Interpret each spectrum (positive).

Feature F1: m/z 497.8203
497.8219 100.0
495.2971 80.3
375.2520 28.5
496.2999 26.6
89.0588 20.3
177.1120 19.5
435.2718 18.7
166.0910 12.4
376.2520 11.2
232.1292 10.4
Fragments with one fitting formula: 89.0588 C4H9O2+. Formula: undetermined. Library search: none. Observed at 6.8 min.

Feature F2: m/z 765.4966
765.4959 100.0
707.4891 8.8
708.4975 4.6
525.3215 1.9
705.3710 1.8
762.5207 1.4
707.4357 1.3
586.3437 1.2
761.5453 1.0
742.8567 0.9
C37H74NaO14+; most likely C37H74O14 as [M+Na]+. No structure assigned. Another ion of the same compound would help confirm this. (p = 0.85). Observed at 6.8 min.

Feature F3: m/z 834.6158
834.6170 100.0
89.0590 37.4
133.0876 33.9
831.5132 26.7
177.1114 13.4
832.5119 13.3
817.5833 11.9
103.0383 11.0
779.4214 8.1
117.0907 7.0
Fragments with one fitting formula: 117.0907 C6H13O2+, 103.0383 C4H7O3+, 89.0590 C4H9O2+. Formula: undetermined. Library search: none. Observed at 6.8 min.

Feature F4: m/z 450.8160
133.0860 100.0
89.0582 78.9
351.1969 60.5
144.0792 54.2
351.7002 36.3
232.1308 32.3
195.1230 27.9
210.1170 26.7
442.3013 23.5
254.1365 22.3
Fragments with one fitting formula: 133.0860 C6H13O3+. Formula: undetermined. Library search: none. Observed at 6.8 min.

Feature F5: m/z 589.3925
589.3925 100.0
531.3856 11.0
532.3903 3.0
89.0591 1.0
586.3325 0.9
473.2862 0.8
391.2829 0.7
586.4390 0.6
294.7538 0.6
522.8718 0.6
[M+Na]+ of C29H58O10; a weak lead is CCCCCCCCCCCCCOCCOCCOCCOCCOCCOCCOCCOCC(=O)O or something close to it. Another ion of the same compound would help confirm this. (p = 0.62). Observed at 6.9 min.
Peaks: m/z 89.0591 C4H9O2+ | m/z 589.3925 C29H58NaO10+ precursor

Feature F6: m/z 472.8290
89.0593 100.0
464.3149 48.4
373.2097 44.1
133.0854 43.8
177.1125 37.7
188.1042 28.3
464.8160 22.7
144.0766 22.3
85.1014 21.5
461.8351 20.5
Fragments with one fitting formula: 133.0854 C6H13O3+, 89.0593 C4H9O2+, 85.1014 C6H13+. Formula: undetermined. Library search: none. Observed at 6.8 min.

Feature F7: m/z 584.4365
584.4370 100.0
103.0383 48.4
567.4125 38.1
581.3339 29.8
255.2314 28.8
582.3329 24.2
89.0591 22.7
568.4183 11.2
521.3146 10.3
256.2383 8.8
[M+NH4]+ of C29H58O10; a weak lead is CCCCCCCCCCCCCOCCOCCOCCOCCOCCOCCOCCOCC(=O)O or something close to it. Observed at 6.9 min.

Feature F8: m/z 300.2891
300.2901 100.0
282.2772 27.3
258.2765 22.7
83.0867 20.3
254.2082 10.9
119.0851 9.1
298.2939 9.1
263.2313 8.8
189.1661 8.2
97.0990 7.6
Ion formula C18H38NO2+; adduct and structure open. Observed at 6.7 min.

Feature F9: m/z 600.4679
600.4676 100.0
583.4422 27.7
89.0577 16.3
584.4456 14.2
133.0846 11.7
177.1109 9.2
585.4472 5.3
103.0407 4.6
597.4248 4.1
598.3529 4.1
Ion formula C30H66NO10+; adduct and structure open. Observed at 6.6 min.

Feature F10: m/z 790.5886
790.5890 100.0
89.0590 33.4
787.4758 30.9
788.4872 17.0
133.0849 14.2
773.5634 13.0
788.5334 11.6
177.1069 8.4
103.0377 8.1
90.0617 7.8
Tentative composition C39H84NO14+. A better scan would help confirm this. Observed at 6.8 min.

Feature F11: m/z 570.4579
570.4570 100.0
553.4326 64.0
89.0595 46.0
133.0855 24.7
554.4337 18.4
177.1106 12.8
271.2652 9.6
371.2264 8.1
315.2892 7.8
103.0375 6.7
Ion formula C29H64NO9+; adduct and structure open. A better scan would help confirm this. Observed at 6.9 min.

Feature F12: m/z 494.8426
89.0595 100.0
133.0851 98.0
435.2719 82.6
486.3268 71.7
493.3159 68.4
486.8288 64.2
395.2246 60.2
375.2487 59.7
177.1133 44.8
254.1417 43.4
Fragments with one fitting formula: 89.0595 C4H9O2+. Formula: undetermined. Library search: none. Observed at 6.8 min.

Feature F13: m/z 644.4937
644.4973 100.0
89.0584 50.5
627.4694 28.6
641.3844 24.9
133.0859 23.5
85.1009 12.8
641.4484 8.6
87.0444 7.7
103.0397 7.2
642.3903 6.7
Fragments with one fitting formula: 133.0859 C6H13O3+, 87.0444 C4H7O2+, 85.1009 C6H13+. Formula: undetermined. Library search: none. Observed at 6.6 min.

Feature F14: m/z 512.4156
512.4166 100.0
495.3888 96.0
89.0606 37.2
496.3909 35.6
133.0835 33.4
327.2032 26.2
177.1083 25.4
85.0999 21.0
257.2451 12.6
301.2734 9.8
Precursor loses NH3 to 495.3888. Formula: undetermined. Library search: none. Observed at 6.6 min.

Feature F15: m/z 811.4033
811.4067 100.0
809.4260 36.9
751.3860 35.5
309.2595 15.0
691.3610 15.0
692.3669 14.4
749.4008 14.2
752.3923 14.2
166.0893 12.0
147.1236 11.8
Tentative composition C39H64NaO16+. A better scan would help confirm this. Observed at 6.7 min.

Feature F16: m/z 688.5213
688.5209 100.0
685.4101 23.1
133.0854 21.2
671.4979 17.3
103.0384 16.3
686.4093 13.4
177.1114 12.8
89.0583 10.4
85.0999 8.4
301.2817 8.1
Ion formula C34H74NO12+; adduct and structure open. A better scan would help confirm this. Observed at 6.5 min.

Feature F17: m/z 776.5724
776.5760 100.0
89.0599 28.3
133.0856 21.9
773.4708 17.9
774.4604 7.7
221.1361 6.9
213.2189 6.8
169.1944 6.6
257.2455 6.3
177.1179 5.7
Fragments with one fitting formula: 169.1944 C12H25+, 133.0856 C6H13O3+, 89.0599 C4H9O2+. Formula: undetermined. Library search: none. Observed at 6.5 min.

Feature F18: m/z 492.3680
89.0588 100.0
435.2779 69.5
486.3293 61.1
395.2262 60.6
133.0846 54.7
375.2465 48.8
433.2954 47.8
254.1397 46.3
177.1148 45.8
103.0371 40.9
Tentative composition C29H50NO5+. Some main peaks are unassigned, so the spectrum may be mixed. Observed at 6.7 min.

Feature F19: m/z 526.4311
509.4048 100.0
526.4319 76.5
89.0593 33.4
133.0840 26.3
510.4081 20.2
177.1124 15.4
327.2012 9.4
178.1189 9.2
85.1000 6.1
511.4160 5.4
Tentative composition C27H60NO8+. Another ion of the same compound would help confirm this. (p = 0.80). Observed at 6.9 min.
Peaks: m/z 85.1000 C6H13+ | m/z 327.2012 C14H31O8+ | m/z 509.4048 C27H57O8+ (NH3 lost) | m/z 526.4319 C27H60NO8+ precursor

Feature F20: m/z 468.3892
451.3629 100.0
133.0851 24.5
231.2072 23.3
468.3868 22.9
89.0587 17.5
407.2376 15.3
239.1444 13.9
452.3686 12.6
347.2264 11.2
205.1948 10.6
C24H54NO7+; most likely C24H50O7 as [M+NH4]+. No structure assigned. A better scan would help confirm this. (p = 0.70). Observed at 6.6 min.
Structure candidates for C24H50O7 [M+NH4]+, most likely first: 27% Hexaethylene glycol monododecyl ether, CCCCCCCCCCCCOCCOCCOCCOCCOCCOCCO | 73% none of these
Peaks: m/z 205.1948 C15H25+ | m/z 451.3629 C24H51O7+ (NH3 lost) | m/z 468.3868 C24H54NO7+ precursor

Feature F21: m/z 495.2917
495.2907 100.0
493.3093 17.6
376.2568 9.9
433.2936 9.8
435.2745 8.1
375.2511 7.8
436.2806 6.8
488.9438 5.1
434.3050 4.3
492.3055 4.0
Tentative composition C25H44NaO8+. A better scan would help confirm this. Observed at 6.7 min.

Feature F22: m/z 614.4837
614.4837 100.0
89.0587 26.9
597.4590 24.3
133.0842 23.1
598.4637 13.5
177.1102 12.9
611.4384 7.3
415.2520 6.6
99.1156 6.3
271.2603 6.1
Tentative composition C31H68NO10+. A better scan would help confirm this. Observed at 6.9 min.

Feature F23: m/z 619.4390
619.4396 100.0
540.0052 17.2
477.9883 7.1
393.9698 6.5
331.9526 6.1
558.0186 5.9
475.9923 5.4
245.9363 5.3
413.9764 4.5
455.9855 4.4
Ion formula C31H64NaO10+; adduct and structure open. Another ion of the same compound would help confirm this. Observed at 6.9 min.

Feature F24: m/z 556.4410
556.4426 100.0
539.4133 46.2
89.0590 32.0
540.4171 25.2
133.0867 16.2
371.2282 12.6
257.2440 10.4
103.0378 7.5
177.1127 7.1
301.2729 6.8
C28H62NO9+; most likely C28H58O9 as [M+NH4]+. No structure assigned. A better scan would help confirm this. (p = 0.84). Observed at 6.6 min.
Structure candidates for C28H58O9 [M+NH4]+, most likely first: 39% Octaethylene glycol monododecyl ether, CCCCCCCCCCCCOCCOCCOCCOCCOCCOCCOCCOCCO | 61% none of these
Peaks: m/z 89.0590 C4H9O2+ | m/z 103.0378 C4H7O3+ | m/z 301.2729 C18H37O3+ | m/z 539.4133 C28H59O9+ (NH3 lost) | m/z 556.4426 C28H62NO9+ precursor

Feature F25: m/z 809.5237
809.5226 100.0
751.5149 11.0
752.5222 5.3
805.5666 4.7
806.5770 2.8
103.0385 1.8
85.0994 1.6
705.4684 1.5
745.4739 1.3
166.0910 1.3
[M+Na]+ of C39H78O15; a weak lead is CCCCCCCCCCCCCOCCOCCOCCOCCOCCOCCOCCOCCOCCOCCOCCOCCOCC(=O)O or something close to it. A better scan would help confirm this. (p = 0.62). Observed at 6.8 min.
Structure candidates for C39H78O15 [M+Na]+, most likely first: 62% CCCCCCCCCCCCCOCCOCCOCCOCCOCCOCCOCCOCCOCCOCCOCCOCCOCC(=O)O | 38% none of these
Peaks: m/z 103.0385 C4H7O3+ | m/z 809.5226 C39H78NaO15+ precursor

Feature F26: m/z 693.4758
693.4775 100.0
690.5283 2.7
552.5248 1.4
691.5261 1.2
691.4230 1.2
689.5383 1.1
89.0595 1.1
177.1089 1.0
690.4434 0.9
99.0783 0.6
Tentative composition C36H69O12+. A better scan would help confirm this. Observed at 6.5 min.

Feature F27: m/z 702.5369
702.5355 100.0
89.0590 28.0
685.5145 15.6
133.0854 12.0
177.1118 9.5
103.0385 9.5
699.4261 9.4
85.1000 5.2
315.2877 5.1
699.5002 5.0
[M+NH4]+ of C35H72O12; a weak lead is CCCCCCCCCCCCCOCCOCCOCCOCCOCCOCCOCCOCCOCCOCCOCCO or something close to it. Likely class: Organooxygen compounds. (p = 0.51). Observed at 6.8 min.
Structure candidates for C35H72O12 [M+NH4]+, most likely first: 41% CCCCCCCCCCCCCOCCOCCOCCOCCOCCOCCOCCOCCOCCOCCOCCO | 7% CC(C)CCCCCCCCCCOCCOCCOCCOCCOCCOCCOCCOCCOCCOCCOCCO | 52% none of these
Peaks: m/z 85.1000 C6H13+ | m/z 89.0590 C4H9O2+ | m/z 103.0385 C4H7O3+ | m/z 133.0854 C6H13O3+ | m/z 177.1118 C8H17O4+ | m/z 315.2877 C19H39O3+ | m/z 702.5355 C35H76NO12+ precursor

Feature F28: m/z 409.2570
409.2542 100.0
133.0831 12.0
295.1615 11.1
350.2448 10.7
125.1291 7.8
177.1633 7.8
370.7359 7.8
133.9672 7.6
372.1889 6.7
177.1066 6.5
Tentative composition C21H38NaO6+. A better scan would help confirm this. Observed at 6.6 min.

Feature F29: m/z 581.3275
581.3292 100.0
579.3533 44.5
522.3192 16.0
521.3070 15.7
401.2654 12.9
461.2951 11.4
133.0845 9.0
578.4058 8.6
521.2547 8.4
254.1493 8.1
Tentative composition C31H49O10+. A better scan would help confirm this. Observed at 6.7 min.

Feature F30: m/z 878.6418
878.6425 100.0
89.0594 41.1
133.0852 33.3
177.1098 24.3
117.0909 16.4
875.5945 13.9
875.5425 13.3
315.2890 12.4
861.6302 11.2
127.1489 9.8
Tentative composition C43H92NO16+. A better scan would help confirm this. Observed at 6.8 min.

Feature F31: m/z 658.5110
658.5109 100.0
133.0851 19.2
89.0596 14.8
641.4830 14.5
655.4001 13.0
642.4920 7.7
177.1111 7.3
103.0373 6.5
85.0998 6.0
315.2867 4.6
Tentative composition C33H72NO11+. A better scan would help confirm this. (p = 0.79). Observed at 6.9 min.
Structure candidates for C33H68O11 [M+NH4]+, most likely first: 10% C13-Alcohol-10-ethoxylate, CCCCCCCCCCCCCOCCOCCOCCOCCOCCOCCOCCOCCOCCOCCO | 90% none of these
Peaks: m/z 85.0998 C6H13+ | m/z 89.0596 C4H9O2+ | m/z 133.0851 C6H13O3+ | m/z 177.1111 C8H17O4+ | m/z 315.2867 C19H39O3+ | m/z 641.4830 C33H69O11+ (NH3 lost) | m/z 658.5109 C33H72NO11+ precursor

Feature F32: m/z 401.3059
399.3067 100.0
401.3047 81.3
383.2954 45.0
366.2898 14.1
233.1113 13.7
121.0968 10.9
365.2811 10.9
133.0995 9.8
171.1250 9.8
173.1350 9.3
Ion formula C26H41O3+; adduct and structure open. A better scan would help confirm this. Observed at 6.7 min.

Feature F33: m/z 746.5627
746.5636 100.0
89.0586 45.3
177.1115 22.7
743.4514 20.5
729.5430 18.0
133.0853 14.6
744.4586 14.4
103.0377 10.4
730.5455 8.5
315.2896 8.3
C37H80NO13+; most likely C37H76O13 as [M+NH4]+. No structure assigned. (p = 0.75). Observed at 6.8 min.
Structure candidates for C37H76O13 [M+NH4]+, most likely first: 21% CCCCCCCCCCCCCOCCOCCOCCOCCOCCOCCOCCOCCOCCOCCOCCOCCO | 79% none of these
Peaks: m/z 89.0586 C4H9O2+ | m/z 103.0377 C4H7O3+ | m/z 133.0853 C6H13O3+ | m/z 177.1115 C8H17O4+ | m/z 315.2896 C22H37N+• | m/z 746.5636 C37H80NO13+ precursor

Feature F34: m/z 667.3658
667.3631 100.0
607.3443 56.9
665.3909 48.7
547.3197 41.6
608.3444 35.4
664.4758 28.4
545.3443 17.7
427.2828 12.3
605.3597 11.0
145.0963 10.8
Precursor loses C2H4O2 to 607.3443. Fragments with one fitting formula: 145.0963 C6H13N2O2+. Formula: undetermined. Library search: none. Observed at 6.7 min.

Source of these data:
Organism or sample type: Homo sapiens
Mass spectrometer: maXis
Study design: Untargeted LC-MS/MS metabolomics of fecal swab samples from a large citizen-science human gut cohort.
Clinical group: healthy
Material: feces
Extract: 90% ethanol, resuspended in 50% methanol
Study: AmericanGut3K dataset
Accession: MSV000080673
